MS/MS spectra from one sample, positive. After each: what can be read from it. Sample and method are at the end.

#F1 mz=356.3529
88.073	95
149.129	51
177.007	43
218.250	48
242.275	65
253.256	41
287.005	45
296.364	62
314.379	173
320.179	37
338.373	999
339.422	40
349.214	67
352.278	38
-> Tentative composition C22H46NO2+. Much of the strong signal is not assigned to this ion. tR 26.7 min.

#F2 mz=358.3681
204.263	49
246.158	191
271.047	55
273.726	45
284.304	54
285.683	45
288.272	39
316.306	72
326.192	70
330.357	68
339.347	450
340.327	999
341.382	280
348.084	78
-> Tentative composition C22H48NO2+. tR 26.8 min.

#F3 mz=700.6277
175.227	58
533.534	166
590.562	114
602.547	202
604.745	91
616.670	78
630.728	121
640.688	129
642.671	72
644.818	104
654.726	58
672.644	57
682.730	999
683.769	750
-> Tentative composition C42H86NO4S+. This scan alone may not settle the call. tR 27.2 min.

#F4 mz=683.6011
115.021	343	C5H7OS+
143.016	999	C6H7O2S+
161.027	77	C6H9O3S+
516.459	32
-> C42H83O4S+; most likely C42H82O4S as [M+H]+. No structure assigned. (p = 0.74). tR 27.2 min.
Chance of each structure for C42H82O4S [M+H]+: octadecyl 3-(3-octadecoxy-3-oxopropyl)sulfanylpropanoate, CCCCCCCCCCCCCCCCCCOC(=O)CCSCCC(=O)OCCCCCCCCCCCCCCCCCC: 0.45 | CC(C)CCCCCCCCCCCCCCCOC(=O)CCSCCC(=O)OCCCCCCCCCCCCCCCC(C)C: 0.04 | none of these: 0.51

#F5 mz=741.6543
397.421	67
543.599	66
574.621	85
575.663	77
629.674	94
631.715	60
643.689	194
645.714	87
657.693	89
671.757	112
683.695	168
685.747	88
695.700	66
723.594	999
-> Tentative composition C44H89N2O4S+. Another ion of the same compound would help confirm this. tR 27.2 min.

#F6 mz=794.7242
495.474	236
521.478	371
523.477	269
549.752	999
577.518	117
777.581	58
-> Tentative composition C49H96NO6+. Much of the strong signal is not assigned to this ion. tR 27.3 min.

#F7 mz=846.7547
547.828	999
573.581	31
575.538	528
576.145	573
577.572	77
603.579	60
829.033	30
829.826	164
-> Tentative composition C53H100NO6+. This scan alone may not settle the call. Much of the strong signal is not assigned to this ion. tR 27.3 min.

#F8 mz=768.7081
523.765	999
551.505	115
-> Tentative composition C47H94NO6+. Much of the strong signal is not assigned to this ion. tR 27.3 min.

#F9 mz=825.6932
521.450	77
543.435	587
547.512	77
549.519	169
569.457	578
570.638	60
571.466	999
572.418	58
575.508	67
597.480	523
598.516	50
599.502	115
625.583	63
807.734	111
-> Ion formula C51H94NaO6+; adduct and structure open. This scan alone may not settle the call. tR 27.3 min.

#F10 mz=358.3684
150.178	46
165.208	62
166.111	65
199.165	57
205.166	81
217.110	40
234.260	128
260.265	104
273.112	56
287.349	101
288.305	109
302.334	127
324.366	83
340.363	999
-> Tentative composition C22H48NO2+. tR 27.4 min.

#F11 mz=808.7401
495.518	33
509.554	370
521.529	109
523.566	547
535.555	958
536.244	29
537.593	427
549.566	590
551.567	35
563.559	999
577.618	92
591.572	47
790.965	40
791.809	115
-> Ion formula C50H98NO6+; adduct and structure open. This scan alone may not settle the call. tR 27.6 min.

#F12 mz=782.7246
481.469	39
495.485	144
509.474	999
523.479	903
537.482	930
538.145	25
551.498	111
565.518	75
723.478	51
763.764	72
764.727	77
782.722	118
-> Ion formula C48H96NO6+; adduct and structure open. This scan alone may not settle the call. tR 27.6 min.

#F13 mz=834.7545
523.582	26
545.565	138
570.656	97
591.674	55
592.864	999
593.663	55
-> Tentative composition C52H100NO6+. This scan alone may not settle the call. Much of the strong signal is not assigned to this ion. tR 27.8 min.

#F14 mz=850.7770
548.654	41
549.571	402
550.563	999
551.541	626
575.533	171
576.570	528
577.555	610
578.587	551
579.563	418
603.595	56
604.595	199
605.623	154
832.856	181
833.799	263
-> Tentative composition C53H102NO6+. The selected precursor is its M+2 isotope peak. tR 27.8 min.

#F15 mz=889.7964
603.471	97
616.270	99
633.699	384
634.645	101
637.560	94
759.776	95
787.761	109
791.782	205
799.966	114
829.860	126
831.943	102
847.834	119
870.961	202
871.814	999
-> Tentative composition C55H105N2O6+. Another ion of the same compound would help confirm this. tR 27.8 min.

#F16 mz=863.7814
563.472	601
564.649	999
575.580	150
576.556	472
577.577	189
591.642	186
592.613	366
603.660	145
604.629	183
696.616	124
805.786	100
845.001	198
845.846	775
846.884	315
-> Tentative composition C53H103N2O6+. Another ion of the same compound would help confirm this. tR 27.8 min.

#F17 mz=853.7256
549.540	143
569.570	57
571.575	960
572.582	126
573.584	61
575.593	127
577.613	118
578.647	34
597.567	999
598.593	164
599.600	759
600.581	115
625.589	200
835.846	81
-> Ion formula C53H98NaO6+; adduct and structure open. This scan alone may not settle the call. tR 27.9 min.

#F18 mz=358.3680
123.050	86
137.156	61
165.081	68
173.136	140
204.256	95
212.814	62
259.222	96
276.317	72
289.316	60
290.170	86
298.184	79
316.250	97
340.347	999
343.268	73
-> Tentative composition C22H48NO2+. tR 27.9 min.

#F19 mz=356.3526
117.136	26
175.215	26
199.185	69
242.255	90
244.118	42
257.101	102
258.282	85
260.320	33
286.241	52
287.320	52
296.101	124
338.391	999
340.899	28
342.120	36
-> Ion formula C22H46NO2+; adduct and structure open. Much of the strong signal is not assigned to this ion. tR 28.0 min.

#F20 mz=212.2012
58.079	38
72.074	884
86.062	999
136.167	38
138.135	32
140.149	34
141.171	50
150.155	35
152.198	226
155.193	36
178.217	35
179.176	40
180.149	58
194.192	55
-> Tentative composition C13H26NO+. Much of the strong signal is not assigned to this ion. tR 28.0 min.

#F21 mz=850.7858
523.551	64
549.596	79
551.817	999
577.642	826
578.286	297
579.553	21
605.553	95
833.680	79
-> Tentative composition C53H104NO6+. This scan alone may not settle the call. Much of the strong signal is not assigned to this ion. tR 28.2 min.

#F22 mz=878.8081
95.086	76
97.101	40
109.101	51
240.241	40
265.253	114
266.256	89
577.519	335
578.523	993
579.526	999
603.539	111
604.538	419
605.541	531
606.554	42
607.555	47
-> Tentative composition C55H106NO6+. The selected precursor is its M+2 isotope peak. tR 28.2 min.

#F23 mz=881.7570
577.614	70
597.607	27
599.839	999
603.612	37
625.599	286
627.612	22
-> Ion formula C55H102NaO6+; adduct and structure open. This scan alone may not settle the call. Much of the strong signal is not assigned to this ion. tR 28.2 min.

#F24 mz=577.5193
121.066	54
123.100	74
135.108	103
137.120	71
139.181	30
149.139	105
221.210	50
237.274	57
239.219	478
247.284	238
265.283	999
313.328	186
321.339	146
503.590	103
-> Tentative composition C37H69O4+. This scan alone may not settle the call. Much of the strong signal is not assigned to this ion. tR 28.2 min.

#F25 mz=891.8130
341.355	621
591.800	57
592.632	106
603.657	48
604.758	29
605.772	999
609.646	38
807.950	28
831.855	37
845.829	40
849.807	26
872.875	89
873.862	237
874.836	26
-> Tentative composition C55H107N2O6+. Another ion of the same compound would help confirm this. tR 28.2 min.

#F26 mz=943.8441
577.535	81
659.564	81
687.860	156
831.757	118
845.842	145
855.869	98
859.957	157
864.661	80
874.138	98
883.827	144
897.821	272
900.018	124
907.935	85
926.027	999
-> Tentative composition C59H111N2O6+. Another ion of the same compound would help confirm this. tR 28.3 min.

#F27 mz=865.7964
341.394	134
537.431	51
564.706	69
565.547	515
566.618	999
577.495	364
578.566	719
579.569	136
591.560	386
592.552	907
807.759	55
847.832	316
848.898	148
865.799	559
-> Tentative composition C53H105N2O6+. This scan alone may not settle the call. tR 28.3 min.

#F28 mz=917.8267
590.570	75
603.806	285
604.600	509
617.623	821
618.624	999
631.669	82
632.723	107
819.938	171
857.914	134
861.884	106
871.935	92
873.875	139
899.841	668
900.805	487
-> Tentative composition C57H109N2O6+. Another ion of the same compound would help confirm this. tR 28.4 min.

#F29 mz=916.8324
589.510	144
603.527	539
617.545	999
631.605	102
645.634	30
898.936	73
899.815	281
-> Ion formula C58H110NO6+; adduct and structure open. This scan alone may not settle the call. tR 28.4 min.

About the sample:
Sample origin: Homo sapiens
Mass spectrometer: LTQ Orbitrap Velos
Sample: material: cells; time: 48 h; strain: HEK293T; treatment: viral protein NSP5 C145A mutant plasmid
Data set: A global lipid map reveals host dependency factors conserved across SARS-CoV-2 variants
